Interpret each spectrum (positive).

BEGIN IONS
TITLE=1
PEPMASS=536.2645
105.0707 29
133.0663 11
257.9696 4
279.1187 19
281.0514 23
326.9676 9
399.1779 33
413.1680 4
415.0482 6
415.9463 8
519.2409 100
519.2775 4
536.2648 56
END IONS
Mass differences fit NH3 to 519.2409. Small ions: 105.0707 C8H9+. No formula scored well. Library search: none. tR 1.1 min.

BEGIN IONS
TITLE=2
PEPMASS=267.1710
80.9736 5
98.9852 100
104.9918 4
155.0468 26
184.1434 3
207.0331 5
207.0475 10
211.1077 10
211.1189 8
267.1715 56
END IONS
[M+H]+ of C12H27O4P, probably Tributyl phosphate, CCCCOP(=O)(OCCCC)OCCCC. Likely class: Organic phosphoric acids and derivatives. This scan alone may not settle the call. Estimated probability 0.86. tR 1.1 min.
Chance of each structure for C12H27O4P [M+H]+: Tributyl phosphate, CCCCOP(=O)(OCCCC)OCCCC, p=0.86; not listed, p=0.14
Peak assignments: 80.9736 H2O3P+; 98.9852 H4O4P+; 155.0468 C4H12O4P+; 211.1077 C8H20O4P+ from *OP(=O)(OCCCC)OCCCC; 267.1715 precursor

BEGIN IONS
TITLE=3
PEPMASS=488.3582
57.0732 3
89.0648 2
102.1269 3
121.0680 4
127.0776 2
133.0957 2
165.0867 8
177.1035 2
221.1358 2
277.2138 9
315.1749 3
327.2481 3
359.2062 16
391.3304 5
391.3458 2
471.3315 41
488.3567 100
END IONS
[M+NH4]+ of C26H46O7, probably CC(C)(C)CC(C)(C)c1ccc(OCCOCCOCCOCCOCCOCCO)cc1. Likely class: Benzene and substituted derivatives. This scan alone may not settle the call. Estimated probability 0.72. tR 1.1 min.
Chance of each structure for C26H46O7 [M+NH4]+: CC(C)(C)CC(C)(C)c1ccc(OCCOCCOCCOCCOCCOCCO)cc1, p=0.72; not listed, p=0.28
Peak assignments: 359.2062 C18H31O7+ from *c1ccc(OCCOCCOCCOCCOCCOCCO)cc1; 471.3315 C26H47O7+ (loss of NH3); 488.3567 precursor

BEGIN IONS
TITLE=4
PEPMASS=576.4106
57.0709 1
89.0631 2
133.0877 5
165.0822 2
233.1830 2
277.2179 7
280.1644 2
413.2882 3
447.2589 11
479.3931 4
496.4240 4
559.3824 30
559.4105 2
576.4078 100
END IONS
Tentatively Anapoe-X-114, CC(C)(C)CC(C)(C)c1ccc(OCCOCCOCCOCCOCCOCCOCCOCCO)cc1 (C30H54O9, [M+NH4]+). Likely class: Benzene and substituted derivatives. This scan alone may not settle the call. Estimated probability 0.70. tR 1.1 min.
Chance of each structure for C30H54O9 [M+NH4]+: Anapoe-X-114, CC(C)(C)CC(C)(C)c1ccc(OCCOCCOCCOCCOCCOCCOCCOCCO)cc1, p=0.70; CCCCCCCCc1ccc(OCCOCCOCCOCCOCCOCCOCCOCCO)cc1, p=0.03; not listed, p=0.27
Peak assignments: 57.0709 C4H9+; 277.2179 C18H29O2+; 413.2882 C23H41O6+; 447.2589 C22H39O9+; 479.3931 C26H55O7+ (loss of C4H3NO2); 559.3824 C30H55O9+ (loss of NH3); 576.4078 precursor

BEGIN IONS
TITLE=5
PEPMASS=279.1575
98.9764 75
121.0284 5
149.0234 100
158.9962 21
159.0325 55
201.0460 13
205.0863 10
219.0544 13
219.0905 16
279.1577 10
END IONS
Reads as calcium adduct ion (CaC10H27N2O4+). Estimated probability 0.73. tR 1.2 min.

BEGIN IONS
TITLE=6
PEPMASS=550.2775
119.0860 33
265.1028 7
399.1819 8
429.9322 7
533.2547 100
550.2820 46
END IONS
Tentative composition C32H40NO7+. Estimated probability 0.58. tR 1.3 min.
Peak assignments: 119.0860 C9H11+; 265.1028 C21H13+; 399.1819 C23H27O6+; 533.2547 C32H37O7+ (loss of NH3); 550.2820 precursor

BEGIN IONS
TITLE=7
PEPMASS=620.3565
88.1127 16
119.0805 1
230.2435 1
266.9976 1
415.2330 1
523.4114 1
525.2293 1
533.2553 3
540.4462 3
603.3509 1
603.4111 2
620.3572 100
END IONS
Small ions: 119.0805 C4H11N2O2+, 88.1127 C5H14N+. No formula scored well. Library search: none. tR 1.3 min.

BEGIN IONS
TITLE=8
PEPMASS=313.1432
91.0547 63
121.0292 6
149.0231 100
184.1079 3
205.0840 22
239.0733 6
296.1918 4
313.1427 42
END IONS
[M+H]+ of C19H20O4; probably Benzyl butyl phthalate, CCCCOC(=O)c1ccccc1C(=O)OCc1ccccc1 or a near isomer. Likely class: Benzene and substituted derivatives. Estimated probability 0.81. tR 1.3 min.
Chance of each structure for C19H20O4 [M+H]+: Benzyl butyl phthalate, CCCCOC(=O)c1ccccc1C(=O)OCc1ccccc1, p=0.45; not listed, p=0.55
Peak assignments: 91.0547 C7H7+; 121.0292 C7H5O2+; 149.0231 C8H5O3+; 313.1427 precursor

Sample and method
Sample origin: Rattus norvegicus
Material: lipid standards
Method: RP LC-QTOF
Project: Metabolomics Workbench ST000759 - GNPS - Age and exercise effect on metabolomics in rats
